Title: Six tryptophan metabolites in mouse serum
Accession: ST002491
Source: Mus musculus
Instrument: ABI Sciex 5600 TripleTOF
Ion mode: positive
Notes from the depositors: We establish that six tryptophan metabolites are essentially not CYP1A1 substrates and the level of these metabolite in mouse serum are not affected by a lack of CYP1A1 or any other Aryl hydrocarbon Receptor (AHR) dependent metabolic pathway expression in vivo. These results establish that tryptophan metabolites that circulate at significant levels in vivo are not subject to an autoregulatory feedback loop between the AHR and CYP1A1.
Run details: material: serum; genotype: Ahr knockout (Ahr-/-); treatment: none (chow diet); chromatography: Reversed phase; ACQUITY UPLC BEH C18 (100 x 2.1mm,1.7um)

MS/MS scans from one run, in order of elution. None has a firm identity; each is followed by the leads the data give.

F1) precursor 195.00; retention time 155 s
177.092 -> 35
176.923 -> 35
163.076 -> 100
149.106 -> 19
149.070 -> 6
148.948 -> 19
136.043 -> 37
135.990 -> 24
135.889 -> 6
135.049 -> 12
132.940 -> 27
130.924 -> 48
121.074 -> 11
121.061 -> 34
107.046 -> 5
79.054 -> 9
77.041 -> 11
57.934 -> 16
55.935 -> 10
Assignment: Likely inorganic or metal-containing ion. A better scan would help confirm this. (p = 0.78)

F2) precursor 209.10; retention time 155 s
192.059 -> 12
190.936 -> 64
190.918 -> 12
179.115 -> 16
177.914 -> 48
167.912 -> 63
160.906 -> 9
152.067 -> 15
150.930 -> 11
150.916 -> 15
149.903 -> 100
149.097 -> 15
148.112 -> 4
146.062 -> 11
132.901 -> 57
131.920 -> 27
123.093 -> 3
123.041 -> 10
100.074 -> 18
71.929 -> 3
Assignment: Likely inorganic or metal-containing ion. (p = 0.80)

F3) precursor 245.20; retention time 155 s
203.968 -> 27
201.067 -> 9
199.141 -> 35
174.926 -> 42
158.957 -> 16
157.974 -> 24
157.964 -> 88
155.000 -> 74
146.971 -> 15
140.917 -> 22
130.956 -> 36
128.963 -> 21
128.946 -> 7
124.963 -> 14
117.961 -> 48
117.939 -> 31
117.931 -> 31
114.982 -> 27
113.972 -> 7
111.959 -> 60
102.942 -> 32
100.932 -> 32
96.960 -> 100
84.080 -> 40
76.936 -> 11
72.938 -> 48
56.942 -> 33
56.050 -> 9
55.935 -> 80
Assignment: Likely inorganic or metal-containing ion. A better scan would help confirm this. (p = 0.78)

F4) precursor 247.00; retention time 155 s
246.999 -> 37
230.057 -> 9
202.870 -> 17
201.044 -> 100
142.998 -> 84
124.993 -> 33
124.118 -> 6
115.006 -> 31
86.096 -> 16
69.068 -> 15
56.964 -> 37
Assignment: Likely inorganic or metal-containing ion. A better scan would help confirm this. (p = 0.78)

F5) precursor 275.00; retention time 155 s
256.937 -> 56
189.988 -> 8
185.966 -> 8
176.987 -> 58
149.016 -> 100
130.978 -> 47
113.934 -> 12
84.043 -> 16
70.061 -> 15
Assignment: Likely inorganic or metal-containing ion. (p = 0.80)

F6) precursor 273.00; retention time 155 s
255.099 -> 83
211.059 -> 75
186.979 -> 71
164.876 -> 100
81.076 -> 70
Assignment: Likely inorganic or metal-containing ion. A better scan would help confirm this. (p = 0.78)

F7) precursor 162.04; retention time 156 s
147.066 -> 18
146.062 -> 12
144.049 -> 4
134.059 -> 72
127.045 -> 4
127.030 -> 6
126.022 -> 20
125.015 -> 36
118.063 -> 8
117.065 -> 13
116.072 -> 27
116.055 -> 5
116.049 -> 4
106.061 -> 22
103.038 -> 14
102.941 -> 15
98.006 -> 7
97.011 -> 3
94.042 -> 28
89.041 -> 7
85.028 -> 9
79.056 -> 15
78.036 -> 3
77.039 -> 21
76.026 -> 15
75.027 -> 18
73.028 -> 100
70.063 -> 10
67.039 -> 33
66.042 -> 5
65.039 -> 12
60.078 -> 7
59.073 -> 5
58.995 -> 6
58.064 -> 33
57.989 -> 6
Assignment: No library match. No formula scored well. By mass alone: 85.028 C4H5O2+.

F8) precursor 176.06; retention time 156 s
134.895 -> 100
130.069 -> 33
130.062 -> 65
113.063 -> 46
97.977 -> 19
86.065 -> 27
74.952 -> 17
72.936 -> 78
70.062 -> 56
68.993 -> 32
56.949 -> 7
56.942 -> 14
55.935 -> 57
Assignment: Likely inorganic or metal-containing ion. A better scan would help confirm this. (p = 0.78)

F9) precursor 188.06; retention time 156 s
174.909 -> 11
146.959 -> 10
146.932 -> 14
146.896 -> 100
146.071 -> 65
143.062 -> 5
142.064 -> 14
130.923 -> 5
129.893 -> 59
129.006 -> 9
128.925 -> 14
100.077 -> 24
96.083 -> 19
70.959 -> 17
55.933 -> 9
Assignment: Likely inorganic or metal-containing ion. A better scan would help confirm this. (p = 0.78)

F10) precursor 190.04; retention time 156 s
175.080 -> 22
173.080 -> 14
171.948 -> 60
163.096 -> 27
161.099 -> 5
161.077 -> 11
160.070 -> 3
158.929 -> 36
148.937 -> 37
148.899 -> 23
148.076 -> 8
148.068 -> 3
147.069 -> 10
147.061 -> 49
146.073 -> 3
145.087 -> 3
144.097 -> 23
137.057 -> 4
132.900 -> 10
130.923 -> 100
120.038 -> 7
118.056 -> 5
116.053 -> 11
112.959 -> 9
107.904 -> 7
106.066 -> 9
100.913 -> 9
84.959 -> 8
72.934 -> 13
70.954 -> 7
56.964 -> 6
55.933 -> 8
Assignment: Likely inorganic or metal-containing ion. A better scan would help confirm this. (p = 0.78) The spectrum may be mixed.

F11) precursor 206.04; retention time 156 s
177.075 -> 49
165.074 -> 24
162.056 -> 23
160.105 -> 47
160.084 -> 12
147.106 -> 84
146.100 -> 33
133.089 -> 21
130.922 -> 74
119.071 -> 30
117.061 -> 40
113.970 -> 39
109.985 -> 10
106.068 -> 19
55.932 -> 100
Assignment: Likely inorganic or metal-containing ion. A better scan would help confirm this. (p = 0.78)

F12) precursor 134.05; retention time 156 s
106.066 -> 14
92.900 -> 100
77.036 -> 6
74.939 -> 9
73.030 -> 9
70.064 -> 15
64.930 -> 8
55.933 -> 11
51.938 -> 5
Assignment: Likely inorganic or metal-containing ion. (p = 0.80)

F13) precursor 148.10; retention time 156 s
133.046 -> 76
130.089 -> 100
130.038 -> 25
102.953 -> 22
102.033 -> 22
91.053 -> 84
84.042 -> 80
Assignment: Likely inorganic or metal-containing ion. A better scan would help confirm this. (p = 0.78)

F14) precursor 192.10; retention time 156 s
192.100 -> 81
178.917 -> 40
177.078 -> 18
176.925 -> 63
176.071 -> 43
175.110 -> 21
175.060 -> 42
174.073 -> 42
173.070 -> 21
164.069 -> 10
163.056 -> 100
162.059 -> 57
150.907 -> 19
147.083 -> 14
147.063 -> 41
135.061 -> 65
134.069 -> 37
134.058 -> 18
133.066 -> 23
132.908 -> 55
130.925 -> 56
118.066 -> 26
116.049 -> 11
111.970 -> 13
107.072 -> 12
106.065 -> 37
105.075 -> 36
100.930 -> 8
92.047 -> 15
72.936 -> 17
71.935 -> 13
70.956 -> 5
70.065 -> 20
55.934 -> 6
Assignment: Likely inorganic or metal-containing ion. A better scan would help confirm this. (p = 0.78)

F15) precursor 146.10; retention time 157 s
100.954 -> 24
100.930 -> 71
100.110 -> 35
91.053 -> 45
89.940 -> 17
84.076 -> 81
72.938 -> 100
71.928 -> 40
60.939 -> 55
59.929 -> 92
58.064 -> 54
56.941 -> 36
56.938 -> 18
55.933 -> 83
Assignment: Likely inorganic or metal-containing ion. A better scan would help confirm this. (p = 0.78)
